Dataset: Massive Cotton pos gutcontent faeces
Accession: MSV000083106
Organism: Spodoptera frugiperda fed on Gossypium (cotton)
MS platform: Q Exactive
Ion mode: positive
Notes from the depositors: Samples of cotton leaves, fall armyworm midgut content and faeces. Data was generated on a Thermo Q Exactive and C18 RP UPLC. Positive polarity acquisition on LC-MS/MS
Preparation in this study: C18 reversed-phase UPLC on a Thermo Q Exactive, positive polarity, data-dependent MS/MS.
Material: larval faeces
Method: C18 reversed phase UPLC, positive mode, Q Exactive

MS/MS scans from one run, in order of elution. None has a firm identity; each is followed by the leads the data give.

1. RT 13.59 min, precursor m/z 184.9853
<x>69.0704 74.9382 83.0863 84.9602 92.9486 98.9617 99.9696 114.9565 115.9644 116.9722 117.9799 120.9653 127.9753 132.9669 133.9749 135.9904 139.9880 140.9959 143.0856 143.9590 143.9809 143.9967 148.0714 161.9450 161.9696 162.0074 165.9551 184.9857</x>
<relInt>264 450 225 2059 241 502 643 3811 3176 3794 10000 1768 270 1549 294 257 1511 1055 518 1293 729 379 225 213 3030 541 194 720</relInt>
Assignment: Reads as inorganic or metal-containing ion.

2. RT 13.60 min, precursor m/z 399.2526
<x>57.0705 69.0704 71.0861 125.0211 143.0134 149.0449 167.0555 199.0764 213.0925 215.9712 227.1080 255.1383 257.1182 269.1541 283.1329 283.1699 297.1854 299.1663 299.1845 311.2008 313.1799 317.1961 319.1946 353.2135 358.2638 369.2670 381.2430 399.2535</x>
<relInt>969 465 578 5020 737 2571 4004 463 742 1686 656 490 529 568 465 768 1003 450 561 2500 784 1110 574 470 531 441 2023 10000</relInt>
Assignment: Precursor loses H2O to 381.2430. Low-mass fragments fit 71.0861 C5H11+, 69.0704 C5H9+, 57.0705 C4H9+.

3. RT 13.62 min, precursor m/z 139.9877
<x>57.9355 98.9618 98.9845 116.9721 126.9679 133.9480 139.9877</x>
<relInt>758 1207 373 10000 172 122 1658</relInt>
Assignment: Reads as inorganic or metal-containing ion.

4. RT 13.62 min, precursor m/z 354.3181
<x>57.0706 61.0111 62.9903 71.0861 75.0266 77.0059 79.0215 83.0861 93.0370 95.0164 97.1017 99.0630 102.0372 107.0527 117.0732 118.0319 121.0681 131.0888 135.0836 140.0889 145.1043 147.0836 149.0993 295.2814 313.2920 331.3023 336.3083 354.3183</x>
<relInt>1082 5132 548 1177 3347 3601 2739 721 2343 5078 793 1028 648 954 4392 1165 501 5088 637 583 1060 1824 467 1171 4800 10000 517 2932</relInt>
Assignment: Low-mass fragments fit 97.1017 C7H13+, 83.0861 C6H11+, 71.0861 C5H11+, 57.0706 C4H9+.

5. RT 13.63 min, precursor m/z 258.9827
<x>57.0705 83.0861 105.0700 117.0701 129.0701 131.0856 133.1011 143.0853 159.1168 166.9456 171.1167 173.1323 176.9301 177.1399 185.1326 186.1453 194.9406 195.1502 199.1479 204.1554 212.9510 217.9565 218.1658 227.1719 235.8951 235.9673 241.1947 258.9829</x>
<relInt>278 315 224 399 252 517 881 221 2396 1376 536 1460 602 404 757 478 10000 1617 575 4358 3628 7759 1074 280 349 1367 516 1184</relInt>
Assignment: Reads as inorganic or metal-containing ion.

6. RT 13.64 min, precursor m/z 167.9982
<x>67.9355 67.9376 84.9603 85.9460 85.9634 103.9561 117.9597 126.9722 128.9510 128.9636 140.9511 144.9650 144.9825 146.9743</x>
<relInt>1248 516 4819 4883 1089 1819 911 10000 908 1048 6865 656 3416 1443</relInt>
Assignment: Reads as inorganic or metal-containing ion.

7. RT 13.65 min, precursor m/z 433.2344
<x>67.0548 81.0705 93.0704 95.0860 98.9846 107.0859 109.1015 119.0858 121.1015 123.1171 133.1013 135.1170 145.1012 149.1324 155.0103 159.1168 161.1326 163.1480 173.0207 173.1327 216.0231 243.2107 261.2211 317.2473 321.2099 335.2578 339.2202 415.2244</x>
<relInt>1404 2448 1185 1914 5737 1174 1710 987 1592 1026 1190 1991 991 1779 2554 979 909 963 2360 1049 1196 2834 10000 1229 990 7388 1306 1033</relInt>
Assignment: Precursor loses H2O to 415.2244, H3PO4 to 335.2578. Main product ions: 335.2578 C21H35O3+, 261.2211 C18H29O+. Likely formula C21H37O7P ([M+H]+, ion C21H38O7P+). Likely class: Glycerophospholipids.

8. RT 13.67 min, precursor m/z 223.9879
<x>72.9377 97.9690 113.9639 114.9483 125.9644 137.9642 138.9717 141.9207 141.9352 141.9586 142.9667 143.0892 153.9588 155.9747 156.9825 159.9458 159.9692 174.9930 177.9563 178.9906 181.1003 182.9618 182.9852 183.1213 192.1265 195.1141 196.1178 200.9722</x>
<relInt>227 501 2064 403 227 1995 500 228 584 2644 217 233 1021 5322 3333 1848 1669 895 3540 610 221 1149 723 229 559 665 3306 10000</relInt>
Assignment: Reads as inorganic or metal-containing ion.

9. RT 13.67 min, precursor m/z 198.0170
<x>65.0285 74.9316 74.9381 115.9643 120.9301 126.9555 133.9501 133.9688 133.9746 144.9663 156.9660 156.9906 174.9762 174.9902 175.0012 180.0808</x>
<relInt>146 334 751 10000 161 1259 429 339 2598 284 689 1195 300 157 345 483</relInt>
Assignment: Reads as inorganic or metal-containing ion.

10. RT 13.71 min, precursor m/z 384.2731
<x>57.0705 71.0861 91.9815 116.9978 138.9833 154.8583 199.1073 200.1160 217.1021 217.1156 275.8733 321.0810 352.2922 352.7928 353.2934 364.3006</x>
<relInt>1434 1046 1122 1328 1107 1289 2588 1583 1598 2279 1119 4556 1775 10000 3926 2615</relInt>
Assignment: Low-mass fragments fit 71.0861 C5H11+, 57.0705 C4H9+.

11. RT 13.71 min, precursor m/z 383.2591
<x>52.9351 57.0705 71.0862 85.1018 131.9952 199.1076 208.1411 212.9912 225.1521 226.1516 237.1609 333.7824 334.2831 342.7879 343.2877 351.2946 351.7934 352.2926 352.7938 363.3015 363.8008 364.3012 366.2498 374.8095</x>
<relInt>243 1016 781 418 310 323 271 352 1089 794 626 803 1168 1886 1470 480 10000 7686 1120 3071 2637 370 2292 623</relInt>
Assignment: Low-mass fragments fit 71.0862 C5H11+, 57.0705 C4H9+.

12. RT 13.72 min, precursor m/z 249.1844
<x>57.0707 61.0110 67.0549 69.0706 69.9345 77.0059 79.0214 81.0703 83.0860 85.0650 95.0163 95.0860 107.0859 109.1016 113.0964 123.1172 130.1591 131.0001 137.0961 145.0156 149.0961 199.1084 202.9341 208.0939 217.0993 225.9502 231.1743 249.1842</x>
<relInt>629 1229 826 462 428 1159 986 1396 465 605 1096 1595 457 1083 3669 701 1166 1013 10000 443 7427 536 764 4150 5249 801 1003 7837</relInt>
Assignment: Precursor loses H2O to 231.1743. Low-mass fragments fit 130.1591 C8H20N+, 123.1172 C9H15+, 113.0964 C7H13O+, 109.1016 C8H13+, 95.0860 C7H11+, 81.0703 C6H9+, 67.0549 C5H7+, 57.0707 C4H9+.

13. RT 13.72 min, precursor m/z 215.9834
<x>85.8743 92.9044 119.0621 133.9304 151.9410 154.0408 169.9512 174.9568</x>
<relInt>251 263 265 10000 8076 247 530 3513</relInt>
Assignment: Reads as inorganic or metal-containing ion.

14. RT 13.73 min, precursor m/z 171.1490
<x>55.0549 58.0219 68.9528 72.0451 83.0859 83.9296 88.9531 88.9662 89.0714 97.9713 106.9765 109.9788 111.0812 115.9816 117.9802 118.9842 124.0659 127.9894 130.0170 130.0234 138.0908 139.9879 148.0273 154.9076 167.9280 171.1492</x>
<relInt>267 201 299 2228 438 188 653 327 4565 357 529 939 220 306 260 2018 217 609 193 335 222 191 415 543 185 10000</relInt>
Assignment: Assigned ions: 111.0812 C7H11O+, 89.0714 C3H9N2O+, 83.0859 C6H11+, 72.0451 C3H6NO+, 55.0549 C4H7+. [M+H]+ of C9H18N2O, probably 3-Cyclohexyl-1,1-dimethylurea, CN(C)C(=O)NC1CCCCC1.
Ranked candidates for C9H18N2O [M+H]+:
- 3-Cyclohexyl-1,1-dimethylurea, CN(C)C(=O)NC1CCCCC1: 71%
- other: 29%

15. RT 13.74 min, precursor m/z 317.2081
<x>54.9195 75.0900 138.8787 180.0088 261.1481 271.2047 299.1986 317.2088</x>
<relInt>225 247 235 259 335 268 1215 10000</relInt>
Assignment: Precursor loses H2O to 299.1986, CH2O2 to 271.2047. Main product ions: 299.1986 C18H28NaO2+, 271.2047 C17H28NaO+. Ion formula probably C18H30NaO3+.

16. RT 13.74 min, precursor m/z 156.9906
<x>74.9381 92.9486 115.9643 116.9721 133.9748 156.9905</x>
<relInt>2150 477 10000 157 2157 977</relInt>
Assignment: Reads as inorganic or metal-containing ion.

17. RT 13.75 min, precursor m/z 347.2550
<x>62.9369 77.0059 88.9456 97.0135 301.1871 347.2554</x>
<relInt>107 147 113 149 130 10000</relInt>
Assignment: Ion formula probably C20H36NaO3+. This ion alone may not settle the call.

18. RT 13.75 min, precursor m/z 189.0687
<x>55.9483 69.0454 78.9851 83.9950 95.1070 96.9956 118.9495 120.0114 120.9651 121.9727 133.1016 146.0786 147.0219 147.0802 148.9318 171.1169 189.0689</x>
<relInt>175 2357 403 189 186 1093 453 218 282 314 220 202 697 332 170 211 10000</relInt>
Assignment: Precursor loses C3H6 to 147.0219. Low-mass fragments fit 69.0454 C3H5N2+.

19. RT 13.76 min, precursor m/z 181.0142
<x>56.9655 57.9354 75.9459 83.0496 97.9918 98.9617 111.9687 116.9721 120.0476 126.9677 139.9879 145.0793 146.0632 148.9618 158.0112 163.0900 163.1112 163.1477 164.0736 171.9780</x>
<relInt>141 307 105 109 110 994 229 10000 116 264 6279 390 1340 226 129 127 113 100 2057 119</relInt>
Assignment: Reads as inorganic or metal-containing ion.
